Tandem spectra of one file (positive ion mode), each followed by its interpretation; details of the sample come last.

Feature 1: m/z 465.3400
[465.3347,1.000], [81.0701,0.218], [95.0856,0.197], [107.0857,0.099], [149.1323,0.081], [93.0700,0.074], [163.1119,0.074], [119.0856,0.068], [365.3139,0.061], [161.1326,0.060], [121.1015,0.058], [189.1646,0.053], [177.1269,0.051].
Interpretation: Low-mass fragments fit 161.1326 C12H17+, 149.1323 C11H17+, 121.1015 C9H13+, 119.0856 C9H11+, 107.0857 C8H11+, 95.0856 C7H11+, 93.0700 C7H9+, 81.0701 C6H9+. Candidate ion formulas, none certain: C31H45O3+ (score 0.18, explains 93%); C24H49O8+ (score 0.12, explains 93%). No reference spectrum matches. Elutes at 365 s.

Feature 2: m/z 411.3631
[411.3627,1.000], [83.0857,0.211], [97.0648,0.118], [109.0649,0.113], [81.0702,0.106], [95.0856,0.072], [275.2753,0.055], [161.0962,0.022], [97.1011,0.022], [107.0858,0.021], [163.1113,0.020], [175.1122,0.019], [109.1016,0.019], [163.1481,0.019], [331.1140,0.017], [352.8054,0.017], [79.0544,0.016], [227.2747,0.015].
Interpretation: Ion C29H47O+, likely [M+H]+ of C29H46O; structure open. Elutes at 435 s.
Possible structures for C29H46O [M+H]+ (probability): Stigmasta-4,22-dien-3-one, CCC(C=CC(C)C1CCC2C3CCC4=CC(=O)CCC4(C)C3CCC12C)C(C)C (49%) | none of these (51%)
Peak assignments: 411.3627 precursor | 275.2753 C20H35+ | 227.2747 C16H35+ | 175.1122 C12H15O+ | 163.1481 C12H19+ | 163.1113 C11H15O+ | 161.0962 C11H13O+ | 109.1016 C8H13+ | 109.0649 C7H9O+ | 107.0858 C8H11+ | 97.1011 C7H13+ | 97.0648 C6H9O+ | 95.0856 C7H11+ | 83.0857 C6H11+ | 81.0702 C6H9+ | 79.0544 C6H7+

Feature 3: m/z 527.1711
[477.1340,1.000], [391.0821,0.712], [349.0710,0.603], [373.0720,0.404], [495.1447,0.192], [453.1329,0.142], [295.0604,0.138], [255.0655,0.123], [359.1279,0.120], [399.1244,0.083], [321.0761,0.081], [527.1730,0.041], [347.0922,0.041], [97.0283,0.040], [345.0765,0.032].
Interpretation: Neutral losses: CH4O to 495.1447. Candidate ion formulas, none certain: C31H27O8+ (score 0.58, explains 96%); C19H31N2O15+ (score 0.31, explains 96%). Assuming C31H27O8+: fragment formulas: 495.1447 C30H23O7+, 477.1340 C30H21O6+, 453.1329 C28H21O6+, 399.1244 C25H19O5+, 391.0821 C22H15O7+, 373.0720 C22H13O6+, 359.1279 C23H19O4+, 349.0710 C20H13O6+, 347.0922 C21H15O5+, 321.0761 C19H13O5+, 295.0604 C17H11O5+, 255.0655 C15H11O4+. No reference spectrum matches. Elutes at 302 s.

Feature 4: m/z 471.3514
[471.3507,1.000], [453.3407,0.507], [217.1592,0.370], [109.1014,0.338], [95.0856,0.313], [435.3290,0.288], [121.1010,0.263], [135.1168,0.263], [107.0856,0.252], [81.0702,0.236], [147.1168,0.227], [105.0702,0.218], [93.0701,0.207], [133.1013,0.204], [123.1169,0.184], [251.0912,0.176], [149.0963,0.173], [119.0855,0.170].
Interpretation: Composition C30H47O4+; not identified further. Elutes at 326 s.
Peak assignments: 471.3507 precursor | 435.3290 C30H43O2+ (loss of 2 H2O) | 217.1592 C15H21O+ | 149.0963 C10H13O+ | 147.1168 C11H15+ | 135.1168 C10H15+ | 133.1013 C10H13+ | 123.1169 C9H15+ | 121.1010 C9H13+ | 119.0855 C9H11+ | 109.1014 C8H13+ | 107.0856 C8H11+ | 105.0702 C8H9+ | 95.0856 C7H11+ | 93.0701 C7H9+ | 81.0702 C6H9+

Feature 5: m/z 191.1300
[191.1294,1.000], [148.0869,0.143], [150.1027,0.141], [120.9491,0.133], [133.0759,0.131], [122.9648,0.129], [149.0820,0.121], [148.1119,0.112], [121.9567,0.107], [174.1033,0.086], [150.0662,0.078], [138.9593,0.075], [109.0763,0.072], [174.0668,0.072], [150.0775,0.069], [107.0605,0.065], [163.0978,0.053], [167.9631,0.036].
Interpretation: Composition C10H15N4+; not identified further. Elutes at 463 s.

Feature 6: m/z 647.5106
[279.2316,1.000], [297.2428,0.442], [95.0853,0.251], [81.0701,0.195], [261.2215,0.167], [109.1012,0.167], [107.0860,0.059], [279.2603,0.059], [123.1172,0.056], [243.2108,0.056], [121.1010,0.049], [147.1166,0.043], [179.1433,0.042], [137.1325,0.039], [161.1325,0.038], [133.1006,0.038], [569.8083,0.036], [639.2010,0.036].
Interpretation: Candidate ion formulas, none certain: C36H71O9+ (score 0.52, explains 90%). The first would be C36H70O9 as [M+H]+. Assuming C36H71O9+: fragments: 297.2428 C18H33O3+, 279.2316 C18H31O2+, 261.2215 C18H29O+, 243.2108 C18H27+, 179.1433 C12H19O+, 147.1166 C11H15+, 123.1172 C9H15+, 121.1010 C9H13+, 109.1012 C8H13+, 107.0860 C8H11+, 95.0853 C7H11+, 81.0701 C6H9+. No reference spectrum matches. Elutes at 294 s.

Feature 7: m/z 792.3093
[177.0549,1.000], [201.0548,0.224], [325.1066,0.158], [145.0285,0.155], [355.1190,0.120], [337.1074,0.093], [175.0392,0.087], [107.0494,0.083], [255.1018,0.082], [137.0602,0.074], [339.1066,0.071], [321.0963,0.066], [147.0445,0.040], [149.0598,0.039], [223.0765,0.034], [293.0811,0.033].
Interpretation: Tentative composition C38H50NO17+. This ion alone may not settle the call. Elutes at 172 s.
Peak assignments: 355.1190 C20H19O6+ | 339.1066 C16H19O8+ | 337.1074 C20H17O5+ | 325.1066 C19H17O5+ | 321.0963 C16H17O7+ | 255.1018 C16H15O3+ | 201.0548 C12H9O3+ | 177.0549 C10H9O3+ | 175.0392 C10H7O3+ | 147.0445 C9H7O2+ | 145.0285 C9H5O2+ | 137.0602 C8H9O2+ | 107.0494 C7H7O+

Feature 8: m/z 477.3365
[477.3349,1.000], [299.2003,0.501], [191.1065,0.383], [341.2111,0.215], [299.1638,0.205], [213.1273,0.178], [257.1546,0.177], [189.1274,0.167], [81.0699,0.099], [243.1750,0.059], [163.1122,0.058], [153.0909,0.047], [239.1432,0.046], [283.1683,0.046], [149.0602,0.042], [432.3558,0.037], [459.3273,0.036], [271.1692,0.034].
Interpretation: Tentative composition C30H46NaO3+. This ion alone may not settle the call. Elutes at 373 s.
Peak assignments: 477.3349 precursor | 271.1692 C18H23O2+ | 257.1546 C17H21O2+ | 243.1750 C17H23O+ | 239.1432 C17H19O+ | 213.1273 C15H17O+ | 191.1065 C12H15O2+ | 189.1274 C13H17O+ | 163.1122 C11H15O+ | 153.0909 C9H13O2+ | 149.0602 C9H9O2+ | 81.0699 C6H9+

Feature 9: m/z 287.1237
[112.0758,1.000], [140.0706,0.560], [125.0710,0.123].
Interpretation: Ion C12H19N2O6+, likely [M+H]+ of C12H18N2O6; structure open. Elutes at 32 s.
Peak assignments: 140.0706 C7H10NO2+ | 125.0710 C6H9N2O+ | 112.0758 C6H10NO+

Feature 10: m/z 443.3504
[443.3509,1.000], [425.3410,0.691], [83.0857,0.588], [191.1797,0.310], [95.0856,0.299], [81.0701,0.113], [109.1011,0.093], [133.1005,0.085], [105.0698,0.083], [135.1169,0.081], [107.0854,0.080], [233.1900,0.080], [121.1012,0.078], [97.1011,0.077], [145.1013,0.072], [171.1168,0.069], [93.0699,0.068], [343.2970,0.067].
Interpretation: Tentative composition C29H47O3+. A better scan would help confirm this. Elutes at 362 s.
Peak assignments: 443.3509 precursor | 425.3410 C29H45O2+ (loss of H2O) | 233.1900 C16H25O+ | 191.1797 C14H23+ | 171.1168 C13H15+ | 145.1013 C11H13+ | 135.1169 C10H15+ | 133.1005 C10H13+ | 121.1012 C9H13+ | 109.1011 C8H13+ | 107.0854 C8H11+ | 105.0698 C8H9+ | 97.1011 C7H13+ | 95.0856 C7H11+ | 93.0699 C7H9+ | 83.0857 C6H11+ | 81.0701 C6H9+

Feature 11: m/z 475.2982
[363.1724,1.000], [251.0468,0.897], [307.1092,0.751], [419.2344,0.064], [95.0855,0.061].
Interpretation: Tentatively bis(2,4-ditert-butylphenyl) hydrogen phosphate, CC(C)(C)c1ccc(OP(=O)(O)Oc2ccc(C(C)(C)C)cc2C(C)(C)C)c(C(C)(C)C)c1 (C28H43O4P, [M+H]+). Elutes at 377 s.
Possible structures for C28H43O4P [M+H]+ (probability): bis(2,4-ditert-butylphenyl) hydrogen phosphate, CC(C)(C)c1ccc(OP(=O)(O)Oc2ccc(C(C)(C)C)cc2C(C)(C)C)c(C(C)(C)C)c1 (59%) | none of these (41%)
Peak assignments: 419.2344 C24H36O4P+ (loss of C4H8) | 363.1724 C20H28O4P+ | 307.1092 C16H20O4P+ | 251.0468 C12H12O4P+ | 95.0855 C7H11+

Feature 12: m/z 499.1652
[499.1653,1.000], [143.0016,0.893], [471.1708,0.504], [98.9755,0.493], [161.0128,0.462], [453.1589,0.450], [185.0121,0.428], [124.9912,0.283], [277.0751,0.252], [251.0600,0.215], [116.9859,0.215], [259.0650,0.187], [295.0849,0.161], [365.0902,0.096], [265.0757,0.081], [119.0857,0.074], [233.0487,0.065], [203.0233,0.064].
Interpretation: Neutral losses: CO to 471.1708, CH2O2 to 453.1589. Low-mass fragments fit 119.0857 C9H11+. Candidate ion formulas, none certain: C23H33O8P2+ (score 0.16, explains 95%). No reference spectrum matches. Elutes at 289 s.

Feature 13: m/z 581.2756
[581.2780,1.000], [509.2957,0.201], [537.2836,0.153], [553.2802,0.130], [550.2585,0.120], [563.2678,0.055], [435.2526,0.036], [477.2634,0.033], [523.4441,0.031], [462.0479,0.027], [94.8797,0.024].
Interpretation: Tentative composition C34H37N4O5+. Elutes at 348 s.
Peak assignments: 581.2780 precursor | 563.2678 C34H35N4O4+ (loss of H2O) | 553.2802 C33H37N4O4+ (loss of CO) | 550.2585 C33H34N4O4+• | 537.2836 C33H37N4O3+ (loss of CO2)

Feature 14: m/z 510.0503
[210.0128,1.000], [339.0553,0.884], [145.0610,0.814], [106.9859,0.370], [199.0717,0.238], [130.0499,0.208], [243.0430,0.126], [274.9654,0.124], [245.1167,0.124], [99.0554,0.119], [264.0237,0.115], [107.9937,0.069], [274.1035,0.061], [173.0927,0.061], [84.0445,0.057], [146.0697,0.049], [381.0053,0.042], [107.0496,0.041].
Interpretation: Low-mass fragments fit 130.0499 C5H8NO3+, 99.0554 C4H7N2O+, 84.0445 C4H6NO+. No confident formula. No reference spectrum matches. Elutes at 174 s.

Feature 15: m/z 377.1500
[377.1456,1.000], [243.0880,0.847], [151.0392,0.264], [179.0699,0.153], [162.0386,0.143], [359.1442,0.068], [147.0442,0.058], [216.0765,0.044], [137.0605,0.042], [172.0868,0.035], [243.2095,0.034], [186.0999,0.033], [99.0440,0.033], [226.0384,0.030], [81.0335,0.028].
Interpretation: Tentatively Riboflavin, Cc1cc2nc3c(=O)[nH]c(=O)nc-3n(CC(O)C(O)C(O)CO)c2cc1C (C17H20N4O6, [M+H]+). Class: Pteridines and derivatives. Elutes at 122 s.
Possible structures for C17H20N4O6 [M+H]+ (probability): Riboflavin, Cc1cc2nc3c(=O)[nH]c(=O)nc-3n(CC(O)C(O)C(O)CO)c2cc1C (67%) | Cc1cc2nc(-c3nnco3)c(=O)n(CC(O)C(O)C(O)CO)c2cc1C (9%) | Cc1cc2nc3[nH]c(=O)n(CC(O)C(O)C(O)CO)c(=O)c3nc2cc1C (5%) | Cc1cccc2c1nc1c(=O)n(C)c(=O)nc-1n2CC(O)C(O)C(O)CO (3%) | none of these (16%)
Peak assignments: 377.1456 precursor | 216.0765 C11H10N3O2+ | 179.0699 C10H11O3+ | 172.0868 C10H10N3+ | 151.0392 C8H7O3+ | 147.0442 C9H7O2+ | 137.0605 C8H9O2+

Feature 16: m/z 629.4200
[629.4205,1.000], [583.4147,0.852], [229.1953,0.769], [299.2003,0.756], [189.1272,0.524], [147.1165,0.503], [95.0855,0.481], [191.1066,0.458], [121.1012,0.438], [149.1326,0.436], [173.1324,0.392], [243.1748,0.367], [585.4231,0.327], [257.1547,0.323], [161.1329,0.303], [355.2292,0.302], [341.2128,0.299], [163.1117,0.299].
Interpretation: Tentative composition C41H57O5+. Elutes at 367 s.
Peak assignments: 629.4205 precursor | 583.4147 C40H55O3+ (loss of CH2O2) | 355.2292 C23H31O3+ | 341.2128 C22H29O3+ | 299.2003 C20H27O2+ | 257.1547 C17H21O2+ | 243.1748 C17H23O+ | 229.1953 C17H25+ | 191.1066 C12H15O2+ | 189.1272 C13H17O+ | 173.1324 C13H17+ | 163.1117 C11H15O+ | 161.1329 C12H17+ | 149.1326 C11H17+ | 147.1165 C11H15+ | 121.1012 C9H13+ | 95.0855 C7H11+

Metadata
Species: Cucumis melo
Mass spectrometer: q-exactive
Study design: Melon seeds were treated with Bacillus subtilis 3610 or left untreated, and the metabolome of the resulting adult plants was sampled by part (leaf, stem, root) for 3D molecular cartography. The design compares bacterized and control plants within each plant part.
Time: 45 days plant
Treatment: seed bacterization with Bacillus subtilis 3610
Material: root
Title: Bacterized plants 2 - control and 3610
Repository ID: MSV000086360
